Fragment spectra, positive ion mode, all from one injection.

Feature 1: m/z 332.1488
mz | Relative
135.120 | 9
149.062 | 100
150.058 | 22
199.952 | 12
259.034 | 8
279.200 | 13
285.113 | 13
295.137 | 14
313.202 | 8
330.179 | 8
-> Best ion formula, uncertain: C18H22NO5+. A better scan would help confirm this. Much of the strong signal is not assigned to this ion. Retention 3.4 min.

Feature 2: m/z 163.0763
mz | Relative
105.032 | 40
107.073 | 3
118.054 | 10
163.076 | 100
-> Composition C10H11O2+; not identified further. A better scan would help confirm this. Retention 3.4 min.

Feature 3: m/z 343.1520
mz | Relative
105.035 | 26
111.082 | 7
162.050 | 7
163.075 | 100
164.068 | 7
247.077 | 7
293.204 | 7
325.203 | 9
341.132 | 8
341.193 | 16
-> Likely Di(propylene glycol) dibenzoate, CC(COCC(C)OC(=O)c1ccccc1)OC(=O)c1ccccc1 or a close isomer (C20H22O5, [M+H]+). Confidence 0.75. Retention 3.4 min.
Chance of each structure for C20H22O5 [M+H]+: Di(propylene glycol) dibenzoate, CC(COCC(C)OC(=O)c1ccccc1)OC(=O)c1ccccc1: 0.43 | 2-(2-benzoyloxypropoxy)propyl benzoate, CC(COC(=O)c1ccccc1)OCC(C)OC(=O)c1ccccc1: 0.08 | 3-(3-benzoyloxypropoxy)propyl benzoate, O=C(OCCCOCCCOC(=O)c1ccccc1)c1ccccc1: 0.07 | something else: 0.42
Annotated peaks: 105.035 = C7H5O+ | 111.082 = C7H11O+ | 163.075 = C10H11O2+ (loss of C10H12O3) | 247.077 = C17H11O2+ (loss of C3H12O3)

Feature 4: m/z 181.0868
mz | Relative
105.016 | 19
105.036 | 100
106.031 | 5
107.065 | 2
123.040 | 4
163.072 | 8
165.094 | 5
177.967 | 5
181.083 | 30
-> Composition C10H13O3+; not identified further. A better scan would help confirm this. Much of the strong signal is not assigned to this ion. Retention 3.4 min.

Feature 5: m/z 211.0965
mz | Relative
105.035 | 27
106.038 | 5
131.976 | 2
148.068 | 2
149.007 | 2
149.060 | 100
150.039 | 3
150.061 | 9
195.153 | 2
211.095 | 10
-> [M+H]+ of C11H14O4, probably 2-(2-Hydroxyethoxy)ethyl benzoate, O=C(OCCOCCO)c1ccccc1. A better scan would help confirm this. Confidence 0.76. Retention 3.5 min.
Chance of each structure for C11H14O4 [M+H]+: 2-(2-Hydroxyethoxy)ethyl benzoate, O=C(OCCOCCO)c1ccccc1: 0.76 | something else: 0.24
Annotated peaks: 105.035 = C7H5O+ benzoyl | 149.060 = C9H9O2+ (*CCOC(=O)c1ccccc1) | 211.095 = precursor

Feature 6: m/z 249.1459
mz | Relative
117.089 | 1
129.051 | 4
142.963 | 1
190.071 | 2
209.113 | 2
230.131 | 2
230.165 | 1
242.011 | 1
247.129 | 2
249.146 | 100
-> Best ion formula, uncertain: C15H21O3+. A better scan would help confirm this. Retention 3.5 min.

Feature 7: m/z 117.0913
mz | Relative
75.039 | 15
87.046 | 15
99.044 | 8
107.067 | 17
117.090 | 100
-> Composition C6H13O2+; not identified further. A better scan would help confirm this. Retention 3.5 min.

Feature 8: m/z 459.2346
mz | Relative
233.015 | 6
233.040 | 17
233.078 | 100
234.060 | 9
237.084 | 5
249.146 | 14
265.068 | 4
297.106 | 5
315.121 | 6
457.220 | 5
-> Best ion formula, uncertain: C26H35O7+. A better scan would help confirm this. Much of the strong signal is not assigned to this ion. Retention 3.5 min.

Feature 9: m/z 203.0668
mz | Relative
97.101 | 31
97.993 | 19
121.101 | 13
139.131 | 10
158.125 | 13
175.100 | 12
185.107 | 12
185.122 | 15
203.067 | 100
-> Best ion formula, uncertain: C10H12NaO3+. Another ion of the same compound would help confirm this. Retention 3.5 min.

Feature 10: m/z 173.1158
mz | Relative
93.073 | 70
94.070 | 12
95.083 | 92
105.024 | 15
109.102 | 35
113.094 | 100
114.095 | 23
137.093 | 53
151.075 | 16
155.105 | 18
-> Composition C9H17O3+; not identified further. A better scan would help confirm this. Retention 3.6 min.

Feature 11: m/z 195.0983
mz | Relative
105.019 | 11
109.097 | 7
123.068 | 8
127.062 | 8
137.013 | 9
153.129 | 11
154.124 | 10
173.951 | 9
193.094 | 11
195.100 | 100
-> Composition C9H16NaO3+; not identified further. Another ion of the same compound would help confirm this. Retention 3.6 min.

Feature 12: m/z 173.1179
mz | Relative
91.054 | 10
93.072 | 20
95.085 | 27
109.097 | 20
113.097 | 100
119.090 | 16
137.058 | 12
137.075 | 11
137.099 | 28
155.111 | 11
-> Likely formula C9H16O3 ([M+H]+, ion C9H17O3+). A better scan would help confirm this. Confidence 0.75. Retention 3.6 min.
Annotated peaks: 91.054 = C7H7+ (loss of C2H10O3) | 93.072 = C7H9+ (loss of C2H8O3) | 95.085 = C7H11+ (loss of C2H6O3) | 113.097 = C7H13O+ (loss of C2H4O2)

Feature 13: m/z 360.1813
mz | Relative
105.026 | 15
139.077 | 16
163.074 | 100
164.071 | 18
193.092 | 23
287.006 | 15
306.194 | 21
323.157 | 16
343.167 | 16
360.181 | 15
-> Best ion formula, uncertain: C20H26NO5+. A better scan would help confirm this. Retention 3.6 min.

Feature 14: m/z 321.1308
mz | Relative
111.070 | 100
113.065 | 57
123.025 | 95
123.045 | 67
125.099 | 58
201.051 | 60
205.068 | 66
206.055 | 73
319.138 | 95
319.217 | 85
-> Unassigned. Retention 3.6 min.

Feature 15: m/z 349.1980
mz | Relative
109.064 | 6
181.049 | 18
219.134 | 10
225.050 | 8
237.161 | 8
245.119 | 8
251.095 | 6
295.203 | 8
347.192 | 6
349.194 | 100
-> Unknown. Retention 3.6 min.

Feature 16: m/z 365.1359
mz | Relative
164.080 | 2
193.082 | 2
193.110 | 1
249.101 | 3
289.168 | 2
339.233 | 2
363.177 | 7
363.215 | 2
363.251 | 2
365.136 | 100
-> Composition C20H22NaO5+; not identified further. Another ion of the same compound would help confirm this. Retention 3.6 min.

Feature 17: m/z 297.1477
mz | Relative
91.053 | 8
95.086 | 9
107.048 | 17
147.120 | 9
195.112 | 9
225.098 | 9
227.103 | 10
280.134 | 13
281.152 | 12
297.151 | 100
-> Composition C19H21O3+; not identified further. A better scan would help confirm this. Retention 3.6 min.

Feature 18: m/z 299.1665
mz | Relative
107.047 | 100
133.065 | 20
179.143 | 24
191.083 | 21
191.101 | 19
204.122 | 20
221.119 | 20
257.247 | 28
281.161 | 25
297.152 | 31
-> Best ion formula, uncertain: C19H23O3+. A better scan would help confirm this. Much of the strong signal is not assigned to this ion. Retention 3.7 min.

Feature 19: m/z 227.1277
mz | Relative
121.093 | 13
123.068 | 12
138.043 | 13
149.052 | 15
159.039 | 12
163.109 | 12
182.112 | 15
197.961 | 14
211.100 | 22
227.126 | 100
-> Best ion formula, uncertain: C12H19O4+. A better scan would help confirm this. Much of the strong signal is not assigned to this ion. Retention 3.7 min.

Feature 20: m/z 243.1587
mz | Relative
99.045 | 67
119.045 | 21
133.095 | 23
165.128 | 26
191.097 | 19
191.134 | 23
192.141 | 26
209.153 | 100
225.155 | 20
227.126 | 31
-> Best ion formula, uncertain: C13H23O4+. A better scan would help confirm this. Much of the strong signal is not assigned to this ion. Retention 3.7 min.

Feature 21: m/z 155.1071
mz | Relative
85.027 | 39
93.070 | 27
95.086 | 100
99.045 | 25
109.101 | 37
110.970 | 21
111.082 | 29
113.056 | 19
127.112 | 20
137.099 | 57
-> Precursor loses CO to 127.112, CH2O2 to 109.101, C4H8 to 99.045, C2H4O2 to 95.086. Fragments with one fitting formula: 93.070 C7H9+. Retention 3.7 min.

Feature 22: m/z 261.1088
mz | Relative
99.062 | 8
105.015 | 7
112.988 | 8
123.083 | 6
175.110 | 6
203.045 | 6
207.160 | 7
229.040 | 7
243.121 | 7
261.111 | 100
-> Best ion formula, uncertain: C13H18NaO4+. Another ion of the same compound would help confirm this. Retention 3.7 min.

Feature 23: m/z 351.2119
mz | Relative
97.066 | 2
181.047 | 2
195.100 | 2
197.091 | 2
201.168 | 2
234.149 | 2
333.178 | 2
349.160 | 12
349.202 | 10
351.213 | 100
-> Best ion formula, uncertain: C20H31O5+. A better scan would help confirm this. Retention 3.7 min.

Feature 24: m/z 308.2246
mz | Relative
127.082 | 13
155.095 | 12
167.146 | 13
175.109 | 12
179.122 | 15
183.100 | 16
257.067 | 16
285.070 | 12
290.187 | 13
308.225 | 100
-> Best ion formula, uncertain: C18H30NO3+. A better scan would help confirm this. Retention 3.8 min.

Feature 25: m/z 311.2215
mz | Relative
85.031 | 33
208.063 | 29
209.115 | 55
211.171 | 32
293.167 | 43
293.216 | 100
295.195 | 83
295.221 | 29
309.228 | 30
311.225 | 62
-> Best ion formula, uncertain: C18H31O4+. A better scan would help confirm this. Much of the strong signal is not assigned to this ion. Retention 3.8 min.

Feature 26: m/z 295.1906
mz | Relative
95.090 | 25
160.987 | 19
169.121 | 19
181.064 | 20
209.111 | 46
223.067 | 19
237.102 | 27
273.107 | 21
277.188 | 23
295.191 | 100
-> Best ion formula, uncertain: C17H27O4+. A better scan would help confirm this. Much of the strong signal is not assigned to this ion. Retention 3.8 min.

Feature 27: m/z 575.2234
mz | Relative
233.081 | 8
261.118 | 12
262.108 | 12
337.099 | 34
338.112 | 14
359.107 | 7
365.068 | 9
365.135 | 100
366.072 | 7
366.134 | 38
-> Likely formula C31H36O9 ([M+Na]+, ion C31H36NaO9+). A better scan would help confirm this. Confidence 0.72. Retention 3.8 min.
Annotated peaks: 359.107 = C17H20NaO7+ | 365.068 = C20H13O7+

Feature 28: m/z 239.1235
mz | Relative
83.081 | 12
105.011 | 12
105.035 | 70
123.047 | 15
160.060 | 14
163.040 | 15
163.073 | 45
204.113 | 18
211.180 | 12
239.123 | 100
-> Best ion formula, uncertain: C11H20NaO4+. Another ion of the same compound would help confirm this. Retention 3.9 min.

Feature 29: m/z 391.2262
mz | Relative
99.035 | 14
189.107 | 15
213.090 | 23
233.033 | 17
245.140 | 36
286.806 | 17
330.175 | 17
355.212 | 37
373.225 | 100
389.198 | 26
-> Best ion formula, uncertain: C20H33F2O5+. Much of the strong signal is not assigned to this ion. Retention 3.9 min.

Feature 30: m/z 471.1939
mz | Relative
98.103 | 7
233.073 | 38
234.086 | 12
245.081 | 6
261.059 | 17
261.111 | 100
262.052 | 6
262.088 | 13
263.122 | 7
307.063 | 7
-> Likely formula C24H32O8 ([M+Na]+, ion C24H32NaO8+). A better scan would help confirm this. Confidence 0.77. Retention 4.0 min.
Annotated peaks: 245.081 = C14H13O4+

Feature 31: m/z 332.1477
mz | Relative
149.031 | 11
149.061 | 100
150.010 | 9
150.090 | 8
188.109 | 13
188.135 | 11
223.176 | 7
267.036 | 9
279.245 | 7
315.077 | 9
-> Best ion formula, uncertain: C18H22NO5+. Confidence 0.60. Retention 4.0 min.
Annotated peaks: 149.061 = C9H9O2+ (loss of C9H13NO3) | 150.090 = C9H12NO+ (loss of C9H10O4) | 188.109 = C12H14NO+ (loss of C6H8O4)

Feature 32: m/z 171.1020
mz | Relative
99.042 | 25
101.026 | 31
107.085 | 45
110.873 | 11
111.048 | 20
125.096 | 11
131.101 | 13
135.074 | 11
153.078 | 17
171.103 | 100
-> Composition C9H15O3+; not identified further. A better scan would help confirm this. Retention 4.0 min.

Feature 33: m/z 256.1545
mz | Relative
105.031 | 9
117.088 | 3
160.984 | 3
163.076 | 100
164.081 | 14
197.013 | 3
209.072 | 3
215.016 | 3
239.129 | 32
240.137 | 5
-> Likely formula C13H18O4 ([M+NH4]+, ion C13H22NO4+). Likely class: Benzene and substituted derivatives. A better scan would help confirm this. Confidence 0.90. Retention 4.1 min.
Annotated peaks: 163.076 = C10H11O2+ (loss of C3H11NO2) | 239.129 = C13H19O4+ (loss of NH3)

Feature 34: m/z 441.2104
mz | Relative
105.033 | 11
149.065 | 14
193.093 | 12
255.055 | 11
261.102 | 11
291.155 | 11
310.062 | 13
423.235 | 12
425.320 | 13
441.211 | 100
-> Best ion formula, uncertain: C20H34NaO9+. Another ion of the same compound would help confirm this. Retention 4.1 min.

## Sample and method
Species: Homo sapiens
Mass spectrometer: maXis
Study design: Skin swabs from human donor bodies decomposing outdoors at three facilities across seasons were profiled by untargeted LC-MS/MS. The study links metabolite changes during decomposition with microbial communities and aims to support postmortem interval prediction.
Sample metadata: material: skin swab; treatment: decomposition of donor body outdoors; extract: 80% methanol; clinical group: deceased; method: reverse phase C18, positive ESI, maXis II
Title: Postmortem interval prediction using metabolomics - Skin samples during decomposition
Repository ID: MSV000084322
